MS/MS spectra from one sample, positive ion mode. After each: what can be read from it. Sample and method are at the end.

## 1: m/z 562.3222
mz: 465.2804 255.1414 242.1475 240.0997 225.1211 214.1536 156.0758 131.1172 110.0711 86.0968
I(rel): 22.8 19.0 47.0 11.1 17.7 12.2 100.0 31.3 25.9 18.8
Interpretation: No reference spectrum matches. Formula: undetermined. Fragments with one fitting formula: 86.0968 C5H12N+. Elutes at 3.9 min.

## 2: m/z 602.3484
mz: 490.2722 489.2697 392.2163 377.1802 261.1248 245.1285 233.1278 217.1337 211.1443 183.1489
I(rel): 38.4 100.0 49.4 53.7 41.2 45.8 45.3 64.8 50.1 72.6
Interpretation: Best ion formula, uncertain: C31H48N5O7+. Elutes at 3.9 min.
Peak assignments: m/z 392.2163 C20H30N3O5+; m/z 377.1802 C18H25N4O5+; m/z 245.1285 C14H17N2O2+; m/z 233.1278 C13H17N2O2+; m/z 217.1337 C13H17N2O+; m/z 211.1443 C11H19N2O2+; m/z 183.1489 C10H19N2O+

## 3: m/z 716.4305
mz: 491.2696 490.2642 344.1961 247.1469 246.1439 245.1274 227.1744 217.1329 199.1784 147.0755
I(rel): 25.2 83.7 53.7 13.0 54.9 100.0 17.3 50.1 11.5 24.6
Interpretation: Likely formula C36H57N7O8 ([M+H]+, ion C36H58N7O8+). Likely class: Polypeptides. Elutes at 4.1 min.
Peak assignments: m/z 490.2642 C24H36N5O6+; m/z 344.1961 C19H26N3O3+; m/z 245.1274 C14H17N2O2+; m/z 227.1744 C12H23N2O2+; m/z 217.1329 C13H17N2O+; m/z 147.0755 C5H11N2O3+

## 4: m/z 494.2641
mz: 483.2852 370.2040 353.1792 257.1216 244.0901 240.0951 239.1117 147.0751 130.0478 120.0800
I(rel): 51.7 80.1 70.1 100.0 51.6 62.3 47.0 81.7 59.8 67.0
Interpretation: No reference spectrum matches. Formula: undetermined. Fragments with one fitting formula: 147.0751 C5H11N2O3+, 120.0800 C8H10N+. Elutes at 3.8 min.

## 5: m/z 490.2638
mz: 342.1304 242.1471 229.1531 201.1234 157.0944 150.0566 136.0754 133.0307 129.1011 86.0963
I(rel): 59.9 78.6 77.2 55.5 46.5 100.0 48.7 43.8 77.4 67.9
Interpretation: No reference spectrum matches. Formula: undetermined. Fragments with one fitting formula: 86.0963 C5H12N+. Elutes at 3.5 min.

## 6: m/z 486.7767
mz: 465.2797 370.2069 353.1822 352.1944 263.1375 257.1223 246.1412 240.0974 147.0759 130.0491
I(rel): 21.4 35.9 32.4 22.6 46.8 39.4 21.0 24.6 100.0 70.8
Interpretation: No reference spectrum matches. Formula: undetermined. Fragments with one fitting formula: 130.0491 C5H8NO3+. Elutes at 4.2 min.

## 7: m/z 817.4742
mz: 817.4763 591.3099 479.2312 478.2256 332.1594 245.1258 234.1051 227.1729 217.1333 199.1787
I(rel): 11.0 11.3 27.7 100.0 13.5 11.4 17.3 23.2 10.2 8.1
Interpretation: Likely formula C40H64N8O10 ([M+H]+, ion C40H65N8O10+). Elutes at 4.2 min.
Peak assignments: m/z 817.4763 C40H65N8O10+ (precursor); m/z 217.1333 C13H17N2O+

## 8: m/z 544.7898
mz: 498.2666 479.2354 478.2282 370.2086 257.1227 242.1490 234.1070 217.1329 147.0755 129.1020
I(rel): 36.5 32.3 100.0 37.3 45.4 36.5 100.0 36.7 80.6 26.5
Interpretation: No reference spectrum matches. Formula: undetermined. Fragments with one fitting formula: 147.0755 C5H11N2O3+. Elutes at 3.6 min.

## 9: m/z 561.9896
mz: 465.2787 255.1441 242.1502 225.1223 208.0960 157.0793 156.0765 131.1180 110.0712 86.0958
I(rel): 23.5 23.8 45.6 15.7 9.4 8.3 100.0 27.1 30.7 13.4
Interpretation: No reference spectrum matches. Formula: undetermined. Fragments with one fitting formula: 131.1180 C6H15N2O+, 86.0958 C5H12N+. Elutes at 3.9 min.

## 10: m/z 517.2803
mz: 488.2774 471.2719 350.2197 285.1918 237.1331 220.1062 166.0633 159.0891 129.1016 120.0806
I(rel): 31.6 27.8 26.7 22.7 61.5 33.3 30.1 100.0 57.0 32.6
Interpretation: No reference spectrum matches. Formula: undetermined. Neutral losses: CH2O2 to 471.2719. Fragments with one fitting formula: 120.0806 C8H10N+. Elutes at 4.0 min.

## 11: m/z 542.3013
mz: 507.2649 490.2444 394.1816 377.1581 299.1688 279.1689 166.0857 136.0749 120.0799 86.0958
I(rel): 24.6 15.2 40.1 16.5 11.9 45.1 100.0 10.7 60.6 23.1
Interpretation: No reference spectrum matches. Formula: undetermined. Neutral losses: H2O + NH3 to 507.2649. Fragments with one fitting formula: 120.0799 C8H10N+, 86.0958 C5H12N+. Elutes at 4.0 min.

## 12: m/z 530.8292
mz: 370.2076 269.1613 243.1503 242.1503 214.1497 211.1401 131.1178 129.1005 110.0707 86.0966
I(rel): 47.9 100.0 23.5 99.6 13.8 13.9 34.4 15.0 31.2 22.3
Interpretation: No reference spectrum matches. Formula: undetermined. Fragments with one fitting formula: 86.0966 C5H12N+. Elutes at 4.1 min.

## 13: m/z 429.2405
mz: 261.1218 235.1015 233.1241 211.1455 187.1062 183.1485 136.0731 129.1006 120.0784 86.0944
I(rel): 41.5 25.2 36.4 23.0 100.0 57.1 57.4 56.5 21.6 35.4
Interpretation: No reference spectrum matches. Formula: undetermined. Elutes at 3.8 min.

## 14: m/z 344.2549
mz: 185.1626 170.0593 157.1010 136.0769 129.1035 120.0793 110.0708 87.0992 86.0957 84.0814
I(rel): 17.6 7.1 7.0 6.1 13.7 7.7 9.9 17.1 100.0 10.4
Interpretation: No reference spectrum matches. Formula: undetermined. Fragments with one fitting formula: 86.0957 C5H12N+, 84.0814 C5H10N+. Elutes at 3.5 min.

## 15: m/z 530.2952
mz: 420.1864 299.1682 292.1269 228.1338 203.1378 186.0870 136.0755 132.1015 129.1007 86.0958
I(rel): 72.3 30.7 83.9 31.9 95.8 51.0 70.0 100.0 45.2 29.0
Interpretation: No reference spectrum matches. Formula: undetermined. Fragments with one fitting formula: 86.0958 C5H12N+. Elutes at 3.9 min.

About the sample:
Sample origin: Mus musculus
MS platform: maXis
Study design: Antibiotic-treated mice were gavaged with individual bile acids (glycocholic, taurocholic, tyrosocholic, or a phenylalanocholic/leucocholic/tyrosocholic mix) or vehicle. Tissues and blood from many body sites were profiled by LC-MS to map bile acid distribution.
This injection: health: healthy; extract: methanol-water (7:3); material: stomach; method: C18 reverse phase, ESI positive, maXis Impact HD; treatment: gavage of Glycocholic acid; background: antibiotic treated (ampicillin, vancomycin, neomycin, metronidazole)
Title: Antibiotic Mice All Tissue
Keywords: Antibiotics, Bile Acids, Mice tissue
